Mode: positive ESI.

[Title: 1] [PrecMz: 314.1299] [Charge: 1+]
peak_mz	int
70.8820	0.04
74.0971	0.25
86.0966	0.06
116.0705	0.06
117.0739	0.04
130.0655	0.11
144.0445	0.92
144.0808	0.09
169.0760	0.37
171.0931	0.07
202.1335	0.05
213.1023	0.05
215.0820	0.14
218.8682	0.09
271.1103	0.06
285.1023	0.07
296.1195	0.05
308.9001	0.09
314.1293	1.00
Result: Likely formula C20H15N3O ([M+H]+, ion C20H16N3O+). Observed at 174 s.
Peak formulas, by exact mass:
  130.0655 C9H8N+
  144.0445 C9H6NO+
  144.0808 C10H10N+
  169.0760 C11H9N2+
  171.0931 C11H11N2+
  285.1023 C19H13N2O+ (CH3N lost)
  296.1195 C20H14N3+ (H2O lost)
  314.1293 C20H16N3O+ precursor
Ranked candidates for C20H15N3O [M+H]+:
  O=C(C1=NCCc2c1[nH]c1ccccc21)c1c[nH]c2ccccc12 (in silico) (0.15)
  something else (0.85)

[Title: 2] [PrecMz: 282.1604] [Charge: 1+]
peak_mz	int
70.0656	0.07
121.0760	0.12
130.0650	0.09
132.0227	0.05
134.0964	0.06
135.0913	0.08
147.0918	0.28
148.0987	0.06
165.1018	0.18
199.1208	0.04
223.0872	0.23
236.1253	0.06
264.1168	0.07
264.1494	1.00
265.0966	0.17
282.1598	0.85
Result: Likely formula C17H19N3O ([M+H]+, ion C17H20N3O+). Observed at 174 s.
Peak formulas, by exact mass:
  70.0656 C4H8N+
  121.0760 C7H9N2+
  130.0650 C9H8N+
  134.0964 C9H12N+
  135.0913 C8H11N2+
  147.0918 C9H11N2+
  165.1018 C9H13N2O+
  223.0872 C14H11N2O+ (C3H9N lost)
  264.1494 C17H18N3+ (H2O lost)
  282.1598 C17H20N3O+ precursor

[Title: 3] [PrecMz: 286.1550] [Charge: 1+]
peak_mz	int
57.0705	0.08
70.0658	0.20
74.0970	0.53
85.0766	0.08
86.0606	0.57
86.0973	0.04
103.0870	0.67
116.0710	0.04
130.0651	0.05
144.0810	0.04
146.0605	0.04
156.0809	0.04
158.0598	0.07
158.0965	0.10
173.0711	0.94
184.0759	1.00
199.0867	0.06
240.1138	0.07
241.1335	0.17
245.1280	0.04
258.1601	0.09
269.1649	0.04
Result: Neutral losses: CH3NO to 241.1335. Ranked ion formulas (unconfirmed): C16H20N3O2+, score 0.69. The first would be C16H19N3O2 as [M+H]+. Assuming C16H20N3O2+: fragment formulas: 258.1601 C15H20N3O+, 241.1335 C15H17N2O+, 240.1138 C14H14N3O+, 199.0867 C12H11N2O+, 184.0759 C12H10NO+, 173.0711 C10H9N2O+, 158.0965 C11H12N+, 158.0598 C10H8NO+, 156.0809 C11H10N+, 146.0605 C9H8NO+, 144.0810 C10H10N+, 130.0651 C9H8N+, 116.0710 C5H10NO2+, 103.0870 C4H11N2O+, 86.0973 C5H12N+, 86.0606 C4H8NO+, 85.0766 C4H9N2+, 74.0970 C4H12N+, 70.0658 C4H8N+, 57.0705 C4H9+. Observed at 175 s.

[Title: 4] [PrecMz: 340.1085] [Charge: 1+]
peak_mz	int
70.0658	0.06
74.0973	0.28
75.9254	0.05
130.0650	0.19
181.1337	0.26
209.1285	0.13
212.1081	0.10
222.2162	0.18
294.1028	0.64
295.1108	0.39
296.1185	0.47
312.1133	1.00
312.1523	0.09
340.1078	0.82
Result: [M+H]+ of C21H13N3O2; best candidate, uncertain: 1-quinolin-2-yl-9H-pyrido[3,4-b]indole-3-carboxylic acid, O=C(O)c1cc2c([nH]c3ccccc32)c(-c2ccc3ccccc3n2)n1. Observed at 178 s.
Peak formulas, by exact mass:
  130.0650 C9H8N+
  294.1028 C20H12N3+ (CH2O2 lost)
  295.1108 C20H13N3+•
  296.1185 C20H14N3+ (CO2 lost)
  312.1133 C20H14N3O+ (CO lost)
  340.1078 C21H14N3O2+ precursor
Ranked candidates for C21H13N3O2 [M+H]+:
  1-quinolin-2-yl-9H-pyrido[3,4-b]indole-3-carboxylic acid, O=C(O)c1cc2c([nH]c3ccccc32)c(-c2ccc3ccccc3n2)n1 (0.53)
  something else (0.47)

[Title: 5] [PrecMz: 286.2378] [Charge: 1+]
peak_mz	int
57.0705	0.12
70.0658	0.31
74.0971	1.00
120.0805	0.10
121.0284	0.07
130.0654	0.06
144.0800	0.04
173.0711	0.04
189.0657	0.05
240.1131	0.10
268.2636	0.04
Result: Likely formula C16H31NO3 ([M+H]+, ion C16H32NO3+). Observed at 179 s.
Peak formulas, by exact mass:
  57.0705 C4H9+
  70.0658 C4H8N+
  74.0971 C4H12N+
  120.0805 C8H10N+

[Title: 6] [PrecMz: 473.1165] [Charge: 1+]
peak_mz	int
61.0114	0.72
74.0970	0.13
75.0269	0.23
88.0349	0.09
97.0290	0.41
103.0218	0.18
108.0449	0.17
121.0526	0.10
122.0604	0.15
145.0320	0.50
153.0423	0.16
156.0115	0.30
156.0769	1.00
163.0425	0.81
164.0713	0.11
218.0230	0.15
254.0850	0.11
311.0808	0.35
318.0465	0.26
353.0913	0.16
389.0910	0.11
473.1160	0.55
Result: Likely formula C18H24N4O7S2 ([M+H]+, ion C18H25N4O7S2+). Observed at 179 s.
Peak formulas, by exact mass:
  61.0114 C2H5S+
  74.0970 C4H12N+
  75.0269 C3H7S+
  97.0290 C5H5O2+
  103.0218 C4H7OS+
  108.0449 C6H6NO+
  122.0604 C7H8NO+
  145.0320 C6H9O2S+
  153.0423 C7H7NO3+•
  156.0115 C6H6NO2S+
  156.0769 C6H10N3O2+
  163.0425 C6H11O3S+
  164.0713 C9H10NO2+
  218.0230 C6H8N3O4S+
  254.0850 C12H16NO3S+
  311.0808 C12H15N4O4S+
  318.0465 C12H16NO5S2+
  353.0913 C14H17N4O5S+
  473.1160 C18H25N4O7S2+ precursor

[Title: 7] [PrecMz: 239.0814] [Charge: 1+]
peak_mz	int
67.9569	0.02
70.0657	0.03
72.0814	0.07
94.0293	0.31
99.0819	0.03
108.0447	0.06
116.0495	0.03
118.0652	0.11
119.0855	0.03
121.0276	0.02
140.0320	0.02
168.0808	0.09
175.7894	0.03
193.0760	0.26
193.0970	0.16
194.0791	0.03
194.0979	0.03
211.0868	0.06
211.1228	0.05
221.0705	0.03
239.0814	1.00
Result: Best ion formula, uncertain: C14H11N2O2+. Observed at 181 s.
Peak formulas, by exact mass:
  94.0293 C5H4NO+
  108.0447 C6H6NO+
  116.0495 C8H6N+
  118.0652 C8H8N+
  168.0808 C12H10N+ (C2HNO2 lost)
  193.0760 C13H9N2+ (CH2O2 lost)
  211.0868 C13H11N2O+ (CO lost)
  221.0705 C14H9N2O+ (H2O lost)
  239.0814 C14H11N2O2+ precursor

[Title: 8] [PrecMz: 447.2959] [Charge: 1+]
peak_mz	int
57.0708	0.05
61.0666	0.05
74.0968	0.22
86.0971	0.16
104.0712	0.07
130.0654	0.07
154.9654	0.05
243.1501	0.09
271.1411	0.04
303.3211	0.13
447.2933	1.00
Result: Low-mass fragments fit 130.0654 C9H8N+, 104.0712 C4H10NO2+, 86.0971 C5H12N+, 74.0968 C4H12N+. Observed at 183 s.

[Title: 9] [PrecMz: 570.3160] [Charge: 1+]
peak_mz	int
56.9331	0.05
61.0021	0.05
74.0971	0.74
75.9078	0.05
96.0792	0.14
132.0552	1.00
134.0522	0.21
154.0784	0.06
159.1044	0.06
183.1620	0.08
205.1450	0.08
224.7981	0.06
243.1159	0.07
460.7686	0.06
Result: Low-mass fragments fit 74.0971 C4H12N+. Ranked ion formulas (unconfirmed): C27H50NNaO8P+, score 0.23. Observed at 184 s.

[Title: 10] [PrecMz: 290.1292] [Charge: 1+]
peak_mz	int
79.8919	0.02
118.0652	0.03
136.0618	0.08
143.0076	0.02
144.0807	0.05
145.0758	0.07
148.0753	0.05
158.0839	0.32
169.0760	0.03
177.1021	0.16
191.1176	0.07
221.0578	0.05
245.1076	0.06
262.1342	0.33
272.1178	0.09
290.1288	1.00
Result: Best ion formula, uncertain: C18H16N3O+. Observed at 185 s.
Peak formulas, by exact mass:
  118.0652 C8H8N+
  144.0807 C10H10N+
  145.0758 C9H9N2+
  148.0753 C9H10NO+
  158.0839 C10H10N2+•
  169.0760 C11H9N2+
  245.1076 C17H13N2+ (CH3NO lost)
  262.1342 C17H16N3+ (CO lost)
  290.1288 C18H16N3O+ precursor

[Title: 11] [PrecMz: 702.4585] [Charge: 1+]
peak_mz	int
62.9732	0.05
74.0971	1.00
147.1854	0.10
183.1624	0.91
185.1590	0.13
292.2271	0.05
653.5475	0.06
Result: Low-mass fragments fit 74.0971 C4H12N+. Ranked ion formulas (unconfirmed): C40H64NO9+, score 0.46. Observed at 186 s.

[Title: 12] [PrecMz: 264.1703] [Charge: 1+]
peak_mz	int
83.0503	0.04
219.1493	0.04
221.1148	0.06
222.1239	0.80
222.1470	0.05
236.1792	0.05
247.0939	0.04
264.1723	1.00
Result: Neutral losses: C3H6 to 222.1239. Ranked ion formulas (unconfirmed): C14H22N3O2+, score 0.10. Observed at 186 s.

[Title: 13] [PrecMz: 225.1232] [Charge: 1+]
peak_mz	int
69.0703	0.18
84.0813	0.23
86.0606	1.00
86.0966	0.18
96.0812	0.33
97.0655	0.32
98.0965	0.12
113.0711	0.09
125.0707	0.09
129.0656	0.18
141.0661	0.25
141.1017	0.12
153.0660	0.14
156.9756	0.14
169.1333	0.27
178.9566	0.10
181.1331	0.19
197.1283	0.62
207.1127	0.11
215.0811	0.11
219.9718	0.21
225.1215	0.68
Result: Neutral losses: H2O to 207.1127, CO to 197.1283, CO2 to 181.1331, C5H7NO3 to 96.0812. Low-mass fragments fit 153.0660 C7H9N2O2+, 141.0661 C6H9N2O2+, 113.0711 C5H9N2O+, 98.0965 C6H12N+, 97.0655 C6H9O+, 96.0812 C6H10N+, 86.0966 C5H12N+, 86.0606 C4H8NO+, 84.0813 C5H10N+, 69.0703 C5H9+. Observed at 187 s.

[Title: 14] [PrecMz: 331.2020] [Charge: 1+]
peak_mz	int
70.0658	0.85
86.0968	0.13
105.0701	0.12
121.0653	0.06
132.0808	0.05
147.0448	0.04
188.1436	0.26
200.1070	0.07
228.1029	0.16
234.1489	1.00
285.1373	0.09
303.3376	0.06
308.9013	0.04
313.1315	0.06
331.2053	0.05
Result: Low-mass fragments fit 121.0653 C8H9O+, 105.0701 C8H9+, 86.0968 C5H12N+. Observed at 187 s.

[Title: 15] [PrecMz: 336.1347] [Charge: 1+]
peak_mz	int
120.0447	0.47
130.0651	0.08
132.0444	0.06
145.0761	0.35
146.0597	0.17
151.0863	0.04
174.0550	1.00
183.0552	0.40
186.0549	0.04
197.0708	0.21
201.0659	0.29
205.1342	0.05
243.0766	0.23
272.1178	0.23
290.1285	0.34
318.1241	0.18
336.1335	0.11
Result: Likely formula C19H17N3O3 ([M+H]+, ion C19H18N3O3+). Observed at 188 s.
Peak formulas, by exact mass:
  120.0447 C7H6NO+
  130.0651 C9H8N+
  132.0444 C8H6NO+
  145.0761 C9H9N2+
  146.0597 C9H8NO+
  151.0863 C8H11N2O+
  174.0550 C10H8NO2+
  183.0552 C11H7N2O+
  186.0549 C11H8NO2+
  197.0708 C12H9N2O+
  201.0659 C11H9N2O2+
  243.0766 C13H11N2O3+ (C6H7N lost)
  290.1285 C18H16N3O+ (CH2O2 lost)
  318.1241 C19H16N3O2+ (H2O lost)
  336.1335 C19H18N3O3+ precursor

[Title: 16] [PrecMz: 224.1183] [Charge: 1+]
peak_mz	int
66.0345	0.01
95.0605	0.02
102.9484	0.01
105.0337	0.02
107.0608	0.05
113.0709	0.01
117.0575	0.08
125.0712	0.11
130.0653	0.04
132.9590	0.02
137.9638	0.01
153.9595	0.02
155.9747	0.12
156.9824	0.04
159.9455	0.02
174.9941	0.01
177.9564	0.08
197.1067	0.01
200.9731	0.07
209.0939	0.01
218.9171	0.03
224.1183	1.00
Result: The ion is C14H14N3+. Observed at 188 s.

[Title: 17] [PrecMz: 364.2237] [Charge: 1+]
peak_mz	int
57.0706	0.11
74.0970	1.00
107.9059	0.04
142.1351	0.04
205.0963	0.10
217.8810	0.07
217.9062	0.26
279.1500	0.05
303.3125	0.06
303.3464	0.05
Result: Low-mass fragments fit 74.0970 C4H12N+. Ranked ion formulas (unconfirmed): C19H30N3O4+, score 0.18. Observed at 191 s.

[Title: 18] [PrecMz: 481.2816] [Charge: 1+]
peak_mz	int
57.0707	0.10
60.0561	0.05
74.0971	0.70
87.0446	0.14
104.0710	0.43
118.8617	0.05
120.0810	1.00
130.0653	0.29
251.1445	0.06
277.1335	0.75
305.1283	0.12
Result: Best ion formula, uncertain: C27H37N4O4+. Observed at 192 s.
Peak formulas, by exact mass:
  57.0707 C4H9+
  74.0971 C4H12N+
  87.0446 C4H7O2+
  104.0710 C4H10NO2+
  120.0810 C8H10N+
  130.0653 C9H8N+
  251.1445 C18H19O+
  277.1335 C18H17N2O+
  305.1283 C19H17N2O2+

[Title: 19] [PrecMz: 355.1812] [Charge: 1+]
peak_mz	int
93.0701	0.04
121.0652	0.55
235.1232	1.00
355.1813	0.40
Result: Low-mass fragments fit 121.0652 C8H9O+. Ranked ion formulas (unconfirmed): C24H23N2O+, score 0.43. Observed at 193 s.

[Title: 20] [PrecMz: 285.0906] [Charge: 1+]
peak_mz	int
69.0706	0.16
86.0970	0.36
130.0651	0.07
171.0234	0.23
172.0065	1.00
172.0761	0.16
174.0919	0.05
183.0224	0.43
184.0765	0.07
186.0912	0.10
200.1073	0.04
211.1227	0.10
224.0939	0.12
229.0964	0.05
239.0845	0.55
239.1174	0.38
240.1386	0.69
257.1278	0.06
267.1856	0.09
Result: Likely formula C12H16N2O4S ([M+H]+, ion C12H17N2O4S+). Observed at 193 s.
Peak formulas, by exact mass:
  69.0706 C5H9+
  86.0970 C5H12N+
  130.0651 C9H8N+
  171.0234 C6H7N2O2S+
  172.0065 C6H6NO3S+
  172.0761 C11H10NO+
  174.0919 C11H12NO+
  183.0224 C7H7N2O2S+
  184.0765 C12H10NO+
  186.0912 C12H12NO+ (H5NO3S lost)
  239.0845 C11H15N2O2S+ (CH2O2 lost)

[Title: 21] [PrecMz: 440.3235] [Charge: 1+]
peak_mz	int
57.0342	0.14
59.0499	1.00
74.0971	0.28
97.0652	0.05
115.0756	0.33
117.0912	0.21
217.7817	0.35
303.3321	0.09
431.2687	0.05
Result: Best ion formula, uncertain: C21H46NO8+. Observed at 193 s.
Peak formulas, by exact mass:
  57.0342 C3H5O+
  59.0499 C3H7O+
  97.0652 C6H9O+
  115.0756 C6H11O2+
  117.0912 C6H13O2+

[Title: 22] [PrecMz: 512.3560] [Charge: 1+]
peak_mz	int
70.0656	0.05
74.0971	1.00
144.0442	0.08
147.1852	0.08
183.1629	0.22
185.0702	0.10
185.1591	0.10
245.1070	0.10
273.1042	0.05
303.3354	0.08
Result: Low-mass fragments fit 74.0971 C4H12N+, 70.0656 C4H8N+. Observed at 195 s.

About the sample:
Organism: Bacillus subtilis
Treatment: sulfadimethoxine
Title: ChemProp2-Xenobiotic Metabolism
MassIVE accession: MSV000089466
